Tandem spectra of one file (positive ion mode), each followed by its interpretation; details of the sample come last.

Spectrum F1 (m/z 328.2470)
139.1102 77 [C9H15O+]; 183.0975 68; 211.1350 55 [C12H19O3+]; 264.0182 50; 269.1655 48
272.1371 51; 275.2005 176 [C18H27O2+ loss of 2 H2O + NH3]; 292.0122 63; 293.2113 999 [C18H29O3+ loss of H2O + NH3]; 311.2245 171 [C18H31O4+ loss of NH3]
Annotation: C18H34NO4+; most likely C18H30O4 as [M+NH4]+. No structure assigned. (p = 0.80). Elutes at 20.1 min.

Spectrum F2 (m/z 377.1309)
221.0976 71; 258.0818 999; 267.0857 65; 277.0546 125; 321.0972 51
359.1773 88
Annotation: Formula candidates: C19H19F2N2O4+ 0.28. Elutes at 20.1 min.

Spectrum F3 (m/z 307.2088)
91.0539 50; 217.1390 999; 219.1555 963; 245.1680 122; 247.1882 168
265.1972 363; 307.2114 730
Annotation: Losses from the precursor: C2H2O to 265.1972, C2H4O2 to 247.1882. Elutes at 20.2 min.

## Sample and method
Acquired on: TripleTOF 5600
Material: culture medium
Treatment: 1 M NaCl (optimal)
Run type: medium control
Method: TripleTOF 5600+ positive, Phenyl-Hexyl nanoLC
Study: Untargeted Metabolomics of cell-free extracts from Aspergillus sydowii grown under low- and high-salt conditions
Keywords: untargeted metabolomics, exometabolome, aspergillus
